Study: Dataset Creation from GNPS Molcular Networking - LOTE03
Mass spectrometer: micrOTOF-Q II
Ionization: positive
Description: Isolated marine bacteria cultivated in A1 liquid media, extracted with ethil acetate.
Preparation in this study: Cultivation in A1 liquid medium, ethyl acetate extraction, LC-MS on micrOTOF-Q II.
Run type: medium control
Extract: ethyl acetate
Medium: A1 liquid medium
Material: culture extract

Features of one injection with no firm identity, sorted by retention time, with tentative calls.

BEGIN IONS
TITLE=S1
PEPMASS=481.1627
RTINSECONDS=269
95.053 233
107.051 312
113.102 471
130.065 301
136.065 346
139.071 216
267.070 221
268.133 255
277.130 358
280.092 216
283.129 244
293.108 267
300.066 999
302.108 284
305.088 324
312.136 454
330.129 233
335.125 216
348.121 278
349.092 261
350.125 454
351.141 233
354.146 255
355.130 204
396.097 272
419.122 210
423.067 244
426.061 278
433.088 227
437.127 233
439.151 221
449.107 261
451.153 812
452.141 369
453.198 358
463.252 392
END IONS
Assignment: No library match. No formula scored well. Mass differences fit C2H2O to 439.151. By mass alone: 130.065 C9H8N+. Commonly read as 130.065 (indole methylene), though other structures fit.

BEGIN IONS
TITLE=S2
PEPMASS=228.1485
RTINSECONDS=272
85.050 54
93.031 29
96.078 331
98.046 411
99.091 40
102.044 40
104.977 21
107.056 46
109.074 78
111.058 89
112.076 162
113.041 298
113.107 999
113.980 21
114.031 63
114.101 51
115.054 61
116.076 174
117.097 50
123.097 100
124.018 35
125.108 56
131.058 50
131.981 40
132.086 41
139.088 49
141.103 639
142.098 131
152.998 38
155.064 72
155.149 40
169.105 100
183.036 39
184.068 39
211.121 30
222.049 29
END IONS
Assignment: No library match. No formula scored well. By mass alone: 141.103 C7H13N2O+, 125.108 C7H13N2+, 115.054 C9H7+, 113.107 C6H13N2+.

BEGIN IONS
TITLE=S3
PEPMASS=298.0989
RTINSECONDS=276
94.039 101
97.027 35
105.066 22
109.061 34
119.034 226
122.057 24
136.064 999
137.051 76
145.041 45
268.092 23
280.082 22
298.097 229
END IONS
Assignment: Likely 5'-methylthioadenosine, CSCC1OC(n2cnc3c(N)ncnc32)C(O)C1O (C11H15N5O3S, [M+H]+). Likely class: 5'-deoxyribonucleosides.
Candidates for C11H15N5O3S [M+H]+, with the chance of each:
  5'-methylthioadenosine, CSCC1OC(n2cnc3c(N)ncnc32)C(O)C1O: 87%
  other: 13%
Annotated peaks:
  298.097 C11H16N5O3S+ (precursor)
  145.041 C8H5N2O+
  119.034 C5H3N4+

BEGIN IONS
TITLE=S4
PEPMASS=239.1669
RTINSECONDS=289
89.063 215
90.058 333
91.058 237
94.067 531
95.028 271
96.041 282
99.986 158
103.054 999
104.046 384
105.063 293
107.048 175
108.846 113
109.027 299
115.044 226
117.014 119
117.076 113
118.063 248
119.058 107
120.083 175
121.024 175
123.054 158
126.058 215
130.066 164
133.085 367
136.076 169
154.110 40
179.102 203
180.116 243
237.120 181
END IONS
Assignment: Ion formula probably C14H23O3+. Some main peaks are unassigned, so the spectrum may be mixed.

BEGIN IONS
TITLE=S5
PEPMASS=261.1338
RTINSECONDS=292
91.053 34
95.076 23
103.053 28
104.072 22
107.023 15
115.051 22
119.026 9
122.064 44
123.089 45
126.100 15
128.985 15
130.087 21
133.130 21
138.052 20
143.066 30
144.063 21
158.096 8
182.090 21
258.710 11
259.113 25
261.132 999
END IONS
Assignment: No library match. No formula scored well. By mass alone: 158.096 C11H12N+, 130.087 C6H12NO2+, 104.072 C4H10NO2+.

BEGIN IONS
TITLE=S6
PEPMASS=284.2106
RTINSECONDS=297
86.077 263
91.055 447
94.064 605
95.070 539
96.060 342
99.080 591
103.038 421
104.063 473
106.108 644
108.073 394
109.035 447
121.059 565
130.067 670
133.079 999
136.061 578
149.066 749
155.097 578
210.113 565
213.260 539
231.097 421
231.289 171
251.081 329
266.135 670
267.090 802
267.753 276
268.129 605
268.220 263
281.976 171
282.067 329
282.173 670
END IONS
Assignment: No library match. No formula scored well. By mass alone: 91.055 C7H7+. Commonly read as 91.055 (benzyl or tropylium), though other structures fit.

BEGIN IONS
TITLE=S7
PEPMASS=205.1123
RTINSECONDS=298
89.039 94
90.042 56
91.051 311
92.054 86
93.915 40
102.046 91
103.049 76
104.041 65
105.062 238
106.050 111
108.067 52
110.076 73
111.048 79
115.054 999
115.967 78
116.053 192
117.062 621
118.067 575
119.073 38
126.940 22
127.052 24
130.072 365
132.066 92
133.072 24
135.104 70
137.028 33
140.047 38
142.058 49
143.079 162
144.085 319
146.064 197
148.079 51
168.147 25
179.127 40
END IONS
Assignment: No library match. No formula scored well.

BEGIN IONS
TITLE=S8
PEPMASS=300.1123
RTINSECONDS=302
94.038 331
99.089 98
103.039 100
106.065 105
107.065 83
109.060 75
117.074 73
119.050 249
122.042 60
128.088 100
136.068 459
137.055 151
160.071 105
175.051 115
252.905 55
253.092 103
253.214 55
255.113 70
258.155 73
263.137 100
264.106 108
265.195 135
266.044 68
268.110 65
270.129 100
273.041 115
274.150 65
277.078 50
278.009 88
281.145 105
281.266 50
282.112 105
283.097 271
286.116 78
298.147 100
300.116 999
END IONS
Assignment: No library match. No formula scored well. By mass alone: 106.065 C7H8N+, 103.039 C4H7O3+.

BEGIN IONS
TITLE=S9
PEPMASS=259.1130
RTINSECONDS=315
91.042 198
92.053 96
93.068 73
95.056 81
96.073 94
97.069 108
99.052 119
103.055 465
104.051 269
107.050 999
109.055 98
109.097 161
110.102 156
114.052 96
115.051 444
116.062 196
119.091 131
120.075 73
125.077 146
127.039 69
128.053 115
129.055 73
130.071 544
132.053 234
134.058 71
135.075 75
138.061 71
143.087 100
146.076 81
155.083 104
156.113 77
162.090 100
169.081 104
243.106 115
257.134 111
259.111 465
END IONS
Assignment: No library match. No formula scored well. By mass alone: 129.055 C6H9O3+, 107.050 C7H7O+.

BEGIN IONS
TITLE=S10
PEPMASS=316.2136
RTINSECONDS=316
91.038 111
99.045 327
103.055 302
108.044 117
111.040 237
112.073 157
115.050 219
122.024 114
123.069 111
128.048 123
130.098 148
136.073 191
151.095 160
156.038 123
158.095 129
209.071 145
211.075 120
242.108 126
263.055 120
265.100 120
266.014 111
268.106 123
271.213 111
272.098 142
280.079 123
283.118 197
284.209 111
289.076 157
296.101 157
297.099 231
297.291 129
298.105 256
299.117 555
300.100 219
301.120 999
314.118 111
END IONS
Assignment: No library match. No formula scored well. By mass alone: 115.050 C4H7N2O2+, 103.055 C8H7+, 99.045 C5H7O2+, 91.038 C3H7O3+.

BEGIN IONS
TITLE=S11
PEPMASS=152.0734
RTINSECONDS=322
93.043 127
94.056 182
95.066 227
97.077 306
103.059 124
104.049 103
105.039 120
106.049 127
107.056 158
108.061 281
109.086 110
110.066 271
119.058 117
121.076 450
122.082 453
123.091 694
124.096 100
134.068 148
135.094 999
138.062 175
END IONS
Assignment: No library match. No formula scored well.

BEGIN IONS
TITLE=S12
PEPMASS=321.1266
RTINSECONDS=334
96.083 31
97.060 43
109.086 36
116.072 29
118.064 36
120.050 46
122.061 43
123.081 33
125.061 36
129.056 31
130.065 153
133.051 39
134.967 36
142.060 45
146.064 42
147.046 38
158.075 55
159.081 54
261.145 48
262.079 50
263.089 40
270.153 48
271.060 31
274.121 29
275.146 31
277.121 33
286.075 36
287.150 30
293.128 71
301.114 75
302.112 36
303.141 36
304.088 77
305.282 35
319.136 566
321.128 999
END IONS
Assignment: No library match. No formula scored well. By mass alone: 142.060 C5H8N3O2+, 130.065 C9H8N+, 123.081 C8H11O+, 122.061 C7H8NO+, 116.072 C5H10NO2+. Commonly read as 130.065 (indole methylene), though other structures fit.

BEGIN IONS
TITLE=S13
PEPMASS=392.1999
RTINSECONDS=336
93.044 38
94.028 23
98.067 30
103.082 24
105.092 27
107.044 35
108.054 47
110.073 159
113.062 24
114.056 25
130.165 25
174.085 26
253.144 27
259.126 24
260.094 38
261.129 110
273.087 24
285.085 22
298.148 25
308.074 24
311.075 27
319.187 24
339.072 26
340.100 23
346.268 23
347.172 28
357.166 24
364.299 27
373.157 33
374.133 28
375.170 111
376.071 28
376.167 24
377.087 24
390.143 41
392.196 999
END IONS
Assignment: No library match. Candidate ion formulas, none certain: C23H26N3O3+ (58% of fragment height). The first would be C23H25N3O3 as [M+H]+. If C23H26N3O3+: fragment formulas: 376.167 C22H22N3O3+, 375.170 C23H23N2O3+, 261.129 C19H17O+, 114.056 C5H8NO2+, 107.044 C2H7N2O3+, 105.092 C5H13O2+, 94.028 C5H4NO+, 93.044 C5H5N2+. Mass differences fit NH3 to 375.170.

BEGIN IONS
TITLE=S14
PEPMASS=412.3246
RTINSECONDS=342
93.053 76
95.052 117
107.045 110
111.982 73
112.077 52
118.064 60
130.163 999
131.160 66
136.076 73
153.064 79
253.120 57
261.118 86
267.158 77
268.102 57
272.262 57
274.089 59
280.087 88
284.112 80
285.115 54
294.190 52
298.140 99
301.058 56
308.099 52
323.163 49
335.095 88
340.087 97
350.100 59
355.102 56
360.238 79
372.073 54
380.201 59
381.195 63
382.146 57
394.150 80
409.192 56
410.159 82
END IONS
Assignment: Ion formula probably C27H42NO2+. Some main peaks are unassigned, so the spectrum may be mixed.

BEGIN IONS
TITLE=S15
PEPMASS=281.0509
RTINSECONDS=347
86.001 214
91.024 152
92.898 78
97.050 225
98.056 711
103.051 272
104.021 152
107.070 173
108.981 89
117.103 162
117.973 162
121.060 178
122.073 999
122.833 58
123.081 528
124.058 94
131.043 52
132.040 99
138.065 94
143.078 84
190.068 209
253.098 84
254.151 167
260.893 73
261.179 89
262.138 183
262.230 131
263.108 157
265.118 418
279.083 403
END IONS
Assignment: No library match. No formula scored well. By mass alone: 123.081 C8H11O+, 107.070 C4H11O3+, 97.050 C3H5N4+.

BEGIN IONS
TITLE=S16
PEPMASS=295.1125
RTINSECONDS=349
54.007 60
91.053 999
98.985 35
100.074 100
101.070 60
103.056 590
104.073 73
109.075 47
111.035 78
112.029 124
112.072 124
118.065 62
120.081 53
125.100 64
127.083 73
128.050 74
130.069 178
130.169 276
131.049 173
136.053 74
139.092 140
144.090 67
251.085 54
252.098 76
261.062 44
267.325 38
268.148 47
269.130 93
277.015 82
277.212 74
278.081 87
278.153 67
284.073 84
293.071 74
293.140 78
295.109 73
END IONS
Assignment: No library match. No formula scored well. By mass alone: 128.050 C9H6N+, 120.081 C8H10N+, 118.065 C8H8N+, 101.070 C4H9N2O+.
